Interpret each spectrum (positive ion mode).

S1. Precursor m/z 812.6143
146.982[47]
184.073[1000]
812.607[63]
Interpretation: C46H87NO8P+; most likely C46H86NO8P as [M+H]+. No structure assigned. Class: Glycerophospholipids. (p = 0.89).
Fragment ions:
m/z 184.073 C5H15NO4P+
m/z 812.607 precursor

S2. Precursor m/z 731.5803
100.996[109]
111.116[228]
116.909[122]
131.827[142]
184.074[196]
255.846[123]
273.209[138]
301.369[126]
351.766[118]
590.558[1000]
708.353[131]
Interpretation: Losses from the precursor: C2H8NO4P to 590.558.

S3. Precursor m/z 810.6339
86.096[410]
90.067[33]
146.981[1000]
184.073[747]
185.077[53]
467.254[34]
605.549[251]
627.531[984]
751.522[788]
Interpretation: Tentative composition C47H89NO7P+. (p = 0.81).
Fragment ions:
m/z 86.096 C5H12N+
m/z 184.073 C5H15NO4P+
m/z 605.549 C39H73O4+
m/z 627.531 C41H71O4+ (C6H18NO3P lost)

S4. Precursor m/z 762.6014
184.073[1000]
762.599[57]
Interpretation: C42H85NO8P+; most likely C42H84NO8P as [M+H]+. No structure assigned. Class: Glycerophospholipids. This scan alone may not settle the call. (p = 0.85).
Fragment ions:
m/z 184.073 C5H15NO4P+
m/z 762.599 precursor

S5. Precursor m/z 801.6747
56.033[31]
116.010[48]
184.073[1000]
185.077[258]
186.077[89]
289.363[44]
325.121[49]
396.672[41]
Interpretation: Likely the lipid SM 41:2;O2 (C46H91N2O6P, [M+H]+). The selected precursor is its M+2 isotope peak. (p = 0.89).

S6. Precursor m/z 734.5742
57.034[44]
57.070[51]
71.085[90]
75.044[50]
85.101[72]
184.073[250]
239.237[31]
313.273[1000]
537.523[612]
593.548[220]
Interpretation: Formula candidates: C40H80NO10+, score 0.18; C47H76NO5+, score 0.09.

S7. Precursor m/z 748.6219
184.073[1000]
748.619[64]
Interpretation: C42H87NO7P+; most likely C42H86NO7P as [M+H]+. No structure assigned. Class: Glycerophospholipids. This scan alone may not settle the call. (p = 0.83).
Fragment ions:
m/z 184.073 C5H15NO4P+
m/z 748.619 precursor

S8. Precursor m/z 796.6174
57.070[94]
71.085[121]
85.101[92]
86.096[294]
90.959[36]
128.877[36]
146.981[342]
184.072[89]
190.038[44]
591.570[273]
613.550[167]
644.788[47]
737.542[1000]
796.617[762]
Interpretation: Tentative composition C44H88NNaO7P+. (p = 0.76).
Fragment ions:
m/z 57.070 C4H9+
m/z 71.085 C5H11+
m/z 85.101 C6H13+
m/z 86.096 C5H12N+
m/z 146.981 C2H5NaO4P+
m/z 591.570 C39H75O3+
m/z 613.550 C39H74NaO3+ (C5H14NO4P lost)
m/z 737.542 C41H79NaO7P+ (C3H9N lost)
m/z 796.617 precursor

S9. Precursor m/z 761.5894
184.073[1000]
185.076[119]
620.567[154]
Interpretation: Ion formula C42H83NO8P+; adduct and structure open. The selected precursor is its M+1 isotope peak. (p = 0.97).

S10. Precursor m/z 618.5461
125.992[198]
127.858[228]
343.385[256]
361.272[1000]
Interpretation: Tentative composition C39H72NO4+. (p = 0.81).
Candidates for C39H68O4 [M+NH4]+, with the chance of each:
triacontyl 3-(3,4-dihydroxyphenyl)prop-2-enoate, CCCCCCCCCCCCCCCCCCCCCCCCCCCCCCOC(=O)C=Cc1ccc(O)c(O)c1: 12%
other: 88%
Fragment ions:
m/z 361.272 C23H37O3+

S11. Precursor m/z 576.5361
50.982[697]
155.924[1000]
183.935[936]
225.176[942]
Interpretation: Reads as inorganic or metal-containing ion. (p = 0.65).

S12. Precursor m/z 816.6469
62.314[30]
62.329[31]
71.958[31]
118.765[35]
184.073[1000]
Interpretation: C46H91NO8P+; most likely C46H90NO8P as [M+H]+. No structure assigned. This scan alone may not settle the call. (p = 0.92).
Fragment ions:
m/z 184.073 C5H15NO4P+

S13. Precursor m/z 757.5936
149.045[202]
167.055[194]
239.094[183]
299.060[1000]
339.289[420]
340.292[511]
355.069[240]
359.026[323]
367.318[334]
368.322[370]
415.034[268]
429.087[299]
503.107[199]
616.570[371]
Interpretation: Ion formula C43H83NO7P+; adduct and structure open. The selected precursor is its M+1 isotope peak.

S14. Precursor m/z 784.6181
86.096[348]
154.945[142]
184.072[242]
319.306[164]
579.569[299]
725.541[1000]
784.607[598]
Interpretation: Tentatively the lipid PC O-35:0 (C43H88NO7P, [M+Na]+). Another ion of the same compound would help confirm this. (p = 0.61).
Fragment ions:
m/z 86.096 C5H12N+
m/z 579.569 C38H75O3+
m/z 725.541 C40H79NaO7P+ (C3H9N lost)

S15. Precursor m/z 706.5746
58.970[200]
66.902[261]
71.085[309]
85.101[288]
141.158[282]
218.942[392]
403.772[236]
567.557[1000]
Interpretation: Tentative composition C39H81NO7P+. (p = 0.61).
Fragment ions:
m/z 71.085 C5H11+
m/z 85.101 C6H13+

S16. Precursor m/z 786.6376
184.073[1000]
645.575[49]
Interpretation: Tentative composition C45H89NO7P+. (p = 0.80).
Fragment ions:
m/z 184.073 C5H15NO4P+

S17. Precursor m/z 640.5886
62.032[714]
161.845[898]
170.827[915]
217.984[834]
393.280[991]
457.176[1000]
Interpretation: Tentative composition C39H78NO5+. Some main peaks are unassigned, so the spectrum may be mixed.

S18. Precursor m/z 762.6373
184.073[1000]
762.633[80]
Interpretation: Likely the lipid PC O-35:0 (C43H88NO7P, [M+H]+). This scan alone may not settle the call. (p = 0.75).
Fragment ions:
m/z 184.073 C5H15NO4P+
m/z 762.633 precursor

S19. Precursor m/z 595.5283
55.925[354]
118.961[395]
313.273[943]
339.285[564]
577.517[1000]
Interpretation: Tentative composition C37H71O5+.
Fragment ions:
m/z 313.273 C19H37O3+
m/z 577.517 C37H69O4+ (H2O lost)

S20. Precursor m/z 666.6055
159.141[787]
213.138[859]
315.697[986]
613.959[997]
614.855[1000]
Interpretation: Reads as inorganic or metal-containing ion. (p = 0.65).

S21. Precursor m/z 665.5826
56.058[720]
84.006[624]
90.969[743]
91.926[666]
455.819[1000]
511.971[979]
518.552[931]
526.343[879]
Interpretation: Reads as inorganic or metal-containing ion. (p = 0.65).

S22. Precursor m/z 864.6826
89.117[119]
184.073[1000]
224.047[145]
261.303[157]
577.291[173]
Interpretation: Tentative composition C51H95NO7P+. (p = 0.81).
Fragment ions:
m/z 184.073 C5H15NO4P+
m/z 224.047 C10H11NO3P+

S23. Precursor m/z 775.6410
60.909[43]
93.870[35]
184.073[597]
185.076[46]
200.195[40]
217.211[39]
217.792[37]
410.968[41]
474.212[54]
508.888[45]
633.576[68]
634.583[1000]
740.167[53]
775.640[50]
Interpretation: Ion formula C44H89NO7P+; adduct and structure open. The selected precursor is its M+1 isotope peak.

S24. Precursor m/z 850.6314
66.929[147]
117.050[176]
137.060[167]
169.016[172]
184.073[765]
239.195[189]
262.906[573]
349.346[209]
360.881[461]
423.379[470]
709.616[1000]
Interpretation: Ion formula C49H89NO8P+; adduct and structure open.

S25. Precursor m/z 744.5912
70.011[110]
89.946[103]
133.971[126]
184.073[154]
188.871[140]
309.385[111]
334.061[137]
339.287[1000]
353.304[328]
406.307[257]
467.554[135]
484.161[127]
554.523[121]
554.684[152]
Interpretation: Ion formula C42H83NO7P+; adduct and structure open.

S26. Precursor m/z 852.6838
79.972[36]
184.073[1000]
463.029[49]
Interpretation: Likely the lipid PC O-42:4 (C50H94NO7P, [M+H]+). (p = 0.81).
Fragment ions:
m/z 184.073 C5H15NO4P+

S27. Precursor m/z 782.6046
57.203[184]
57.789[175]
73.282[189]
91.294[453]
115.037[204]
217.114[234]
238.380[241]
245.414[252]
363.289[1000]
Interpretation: Tentative composition C45H85NO7P+. Some main peaks are unassigned, so the spectrum may be mixed.

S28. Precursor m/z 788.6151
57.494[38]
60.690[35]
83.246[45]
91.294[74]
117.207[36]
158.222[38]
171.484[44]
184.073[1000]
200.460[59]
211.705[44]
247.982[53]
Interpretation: C44H87NO8P+; most likely C44H86NO8P as [M+H]+. No structure assigned. This scan alone may not settle the call. (p = 0.93).
Fragment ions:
m/z 184.073 C5H15NO4P+

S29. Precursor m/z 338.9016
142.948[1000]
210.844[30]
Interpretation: Reads as inorganic or metal-containing ion. (p = 0.65).

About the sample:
Sample origin: Homo sapiens
Mass spectrometer: Thermo Q Exactive Orbitrap
Material: prostate cancer cells
Extract: butanol-methanol 1:1
Strain: CWR22res
Genotype: THEM6 overexpression
Run details: chromatography: Reversed phase; Acquity CSH C18 (100 x 2.1mm, 1.7um); condition: CWR22res_T6_OE
Dataset: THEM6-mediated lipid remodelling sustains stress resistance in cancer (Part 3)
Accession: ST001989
